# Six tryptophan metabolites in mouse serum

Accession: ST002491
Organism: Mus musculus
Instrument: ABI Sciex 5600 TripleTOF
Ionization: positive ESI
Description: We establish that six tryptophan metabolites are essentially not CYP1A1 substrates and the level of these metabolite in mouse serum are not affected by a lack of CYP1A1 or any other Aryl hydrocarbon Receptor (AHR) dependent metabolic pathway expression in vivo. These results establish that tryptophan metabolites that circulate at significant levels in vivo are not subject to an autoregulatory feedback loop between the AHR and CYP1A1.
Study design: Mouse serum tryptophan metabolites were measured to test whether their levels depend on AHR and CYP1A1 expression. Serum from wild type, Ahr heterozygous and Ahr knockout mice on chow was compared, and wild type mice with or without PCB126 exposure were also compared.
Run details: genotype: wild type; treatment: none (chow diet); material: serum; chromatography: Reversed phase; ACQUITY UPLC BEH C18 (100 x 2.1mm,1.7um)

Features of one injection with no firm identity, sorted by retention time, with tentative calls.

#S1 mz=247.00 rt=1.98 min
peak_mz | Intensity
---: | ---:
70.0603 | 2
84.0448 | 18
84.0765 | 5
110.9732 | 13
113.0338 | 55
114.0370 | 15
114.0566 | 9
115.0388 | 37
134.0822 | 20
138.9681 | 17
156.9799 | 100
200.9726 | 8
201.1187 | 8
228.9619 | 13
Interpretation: Likely inorganic or metal-containing ion. A better scan would help confirm this.

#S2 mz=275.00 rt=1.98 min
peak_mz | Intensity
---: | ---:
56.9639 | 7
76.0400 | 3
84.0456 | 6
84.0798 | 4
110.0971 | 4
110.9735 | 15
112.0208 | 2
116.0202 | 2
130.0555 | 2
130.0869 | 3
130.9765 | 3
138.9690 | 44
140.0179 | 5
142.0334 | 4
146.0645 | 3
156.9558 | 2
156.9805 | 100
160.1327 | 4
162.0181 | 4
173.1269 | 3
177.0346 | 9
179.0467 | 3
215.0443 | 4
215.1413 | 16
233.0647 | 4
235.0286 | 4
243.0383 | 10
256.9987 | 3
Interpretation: Likely inorganic or metal-containing ion.

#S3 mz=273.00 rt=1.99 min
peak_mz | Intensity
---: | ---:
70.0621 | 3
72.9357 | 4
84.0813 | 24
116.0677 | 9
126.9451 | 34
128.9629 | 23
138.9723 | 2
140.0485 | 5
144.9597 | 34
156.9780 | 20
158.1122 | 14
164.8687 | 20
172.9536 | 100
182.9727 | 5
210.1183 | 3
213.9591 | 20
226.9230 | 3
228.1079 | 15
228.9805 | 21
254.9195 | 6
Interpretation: Likely inorganic or metal-containing ion.

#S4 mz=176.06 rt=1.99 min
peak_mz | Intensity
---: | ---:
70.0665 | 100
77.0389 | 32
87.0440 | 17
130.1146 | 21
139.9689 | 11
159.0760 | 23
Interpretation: Likely inorganic or metal-containing ion. A better scan would help confirm this.

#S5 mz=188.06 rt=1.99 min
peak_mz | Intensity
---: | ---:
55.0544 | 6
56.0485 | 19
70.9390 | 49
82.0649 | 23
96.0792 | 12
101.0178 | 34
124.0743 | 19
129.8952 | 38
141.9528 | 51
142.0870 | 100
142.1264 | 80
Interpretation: Likely inorganic or metal-containing ion. A better scan would help confirm this.

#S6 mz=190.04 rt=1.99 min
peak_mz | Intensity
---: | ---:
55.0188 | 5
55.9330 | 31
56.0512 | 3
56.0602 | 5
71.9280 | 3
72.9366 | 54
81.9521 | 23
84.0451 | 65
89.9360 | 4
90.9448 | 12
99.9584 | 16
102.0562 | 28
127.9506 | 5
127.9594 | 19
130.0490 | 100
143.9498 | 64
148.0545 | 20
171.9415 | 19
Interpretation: Likely inorganic or metal-containing ion.

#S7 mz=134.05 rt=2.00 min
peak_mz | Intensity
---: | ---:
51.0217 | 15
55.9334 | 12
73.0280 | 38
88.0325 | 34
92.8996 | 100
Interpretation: Likely inorganic or metal-containing ion. A better scan would help confirm this.

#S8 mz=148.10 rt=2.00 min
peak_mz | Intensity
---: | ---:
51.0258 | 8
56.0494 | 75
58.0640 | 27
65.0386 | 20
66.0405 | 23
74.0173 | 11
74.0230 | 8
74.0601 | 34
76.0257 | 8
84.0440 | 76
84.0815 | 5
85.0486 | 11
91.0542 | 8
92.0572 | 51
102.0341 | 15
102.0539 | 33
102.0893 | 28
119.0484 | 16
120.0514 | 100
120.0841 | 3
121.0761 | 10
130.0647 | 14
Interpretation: Likely inorganic or metal-containing ion. A better scan would help confirm this.

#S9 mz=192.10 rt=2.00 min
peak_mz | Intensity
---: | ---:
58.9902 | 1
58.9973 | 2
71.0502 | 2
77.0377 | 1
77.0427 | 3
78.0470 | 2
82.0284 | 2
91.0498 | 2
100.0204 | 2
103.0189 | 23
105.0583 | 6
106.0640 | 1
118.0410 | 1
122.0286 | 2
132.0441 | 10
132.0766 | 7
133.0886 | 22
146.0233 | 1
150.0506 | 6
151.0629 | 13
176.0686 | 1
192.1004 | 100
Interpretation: Likely inorganic or metal-containing ion. A better scan would help confirm this. The spectrum may be mixed.

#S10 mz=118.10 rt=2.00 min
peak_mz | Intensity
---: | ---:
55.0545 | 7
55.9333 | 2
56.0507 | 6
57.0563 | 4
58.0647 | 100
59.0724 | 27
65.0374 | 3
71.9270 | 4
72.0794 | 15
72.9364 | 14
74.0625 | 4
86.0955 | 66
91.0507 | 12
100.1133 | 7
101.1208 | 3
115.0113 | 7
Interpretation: No confident formula. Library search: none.

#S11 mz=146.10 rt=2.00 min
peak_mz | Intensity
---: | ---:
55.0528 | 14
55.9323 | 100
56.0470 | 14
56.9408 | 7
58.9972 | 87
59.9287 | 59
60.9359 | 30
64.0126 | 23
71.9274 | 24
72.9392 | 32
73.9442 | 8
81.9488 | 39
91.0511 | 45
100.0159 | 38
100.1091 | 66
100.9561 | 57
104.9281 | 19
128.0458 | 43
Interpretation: Likely inorganic or metal-containing ion. A better scan would help confirm this.

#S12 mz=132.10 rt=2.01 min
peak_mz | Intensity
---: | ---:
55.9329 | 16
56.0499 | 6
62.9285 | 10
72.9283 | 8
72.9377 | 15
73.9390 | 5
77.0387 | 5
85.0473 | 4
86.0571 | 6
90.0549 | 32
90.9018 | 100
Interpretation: By mass alone: 90.0549 C3H8NO2+, 56.0499 C3H6N+. No confident formula. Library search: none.

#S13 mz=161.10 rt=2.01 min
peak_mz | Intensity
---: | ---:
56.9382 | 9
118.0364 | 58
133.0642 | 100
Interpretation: Likely inorganic or metal-containing ion. A better scan would help confirm this.

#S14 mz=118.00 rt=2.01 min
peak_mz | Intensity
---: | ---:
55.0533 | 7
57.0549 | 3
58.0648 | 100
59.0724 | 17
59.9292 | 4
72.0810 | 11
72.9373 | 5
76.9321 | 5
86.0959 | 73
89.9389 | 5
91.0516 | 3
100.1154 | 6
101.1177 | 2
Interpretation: Likely inorganic or metal-containing ion. A better scan would help confirm this.

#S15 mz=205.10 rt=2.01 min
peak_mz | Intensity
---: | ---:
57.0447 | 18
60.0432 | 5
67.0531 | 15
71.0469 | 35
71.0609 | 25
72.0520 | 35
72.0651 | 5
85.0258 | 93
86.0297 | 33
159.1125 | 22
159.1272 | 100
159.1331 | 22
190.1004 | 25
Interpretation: Likely inorganic or metal-containing ion. A better scan would help confirm this.

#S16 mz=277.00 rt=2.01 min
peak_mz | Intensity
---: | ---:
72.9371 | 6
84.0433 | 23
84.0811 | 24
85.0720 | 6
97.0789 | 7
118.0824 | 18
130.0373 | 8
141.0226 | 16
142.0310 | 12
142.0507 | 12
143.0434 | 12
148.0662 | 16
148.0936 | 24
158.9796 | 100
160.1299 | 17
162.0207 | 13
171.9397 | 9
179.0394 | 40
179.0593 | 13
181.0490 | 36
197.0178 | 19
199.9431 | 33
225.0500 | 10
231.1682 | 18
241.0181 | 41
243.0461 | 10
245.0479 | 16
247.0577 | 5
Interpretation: Likely inorganic or metal-containing ion. A better scan would help confirm this.

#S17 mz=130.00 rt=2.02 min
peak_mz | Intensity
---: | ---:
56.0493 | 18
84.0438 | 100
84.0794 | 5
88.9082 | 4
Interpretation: Likely inorganic or metal-containing ion. A better scan would help confirm this.

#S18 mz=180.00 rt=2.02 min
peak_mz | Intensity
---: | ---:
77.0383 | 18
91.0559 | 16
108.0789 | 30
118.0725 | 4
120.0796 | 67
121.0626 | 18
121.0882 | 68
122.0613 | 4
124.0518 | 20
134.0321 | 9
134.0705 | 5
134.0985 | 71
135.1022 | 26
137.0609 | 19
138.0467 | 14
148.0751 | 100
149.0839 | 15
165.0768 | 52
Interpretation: Likely inorganic or metal-containing ion. A better scan would help confirm this.

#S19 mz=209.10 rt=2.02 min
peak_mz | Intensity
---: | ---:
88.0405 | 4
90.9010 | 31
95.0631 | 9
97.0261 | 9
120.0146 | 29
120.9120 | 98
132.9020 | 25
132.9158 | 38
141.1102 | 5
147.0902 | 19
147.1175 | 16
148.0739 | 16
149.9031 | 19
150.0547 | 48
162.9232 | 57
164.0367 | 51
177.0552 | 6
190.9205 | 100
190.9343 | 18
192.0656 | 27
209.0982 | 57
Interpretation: Likely inorganic or metal-containing ion. A better scan would help confirm this. The spectrum may be mixed.
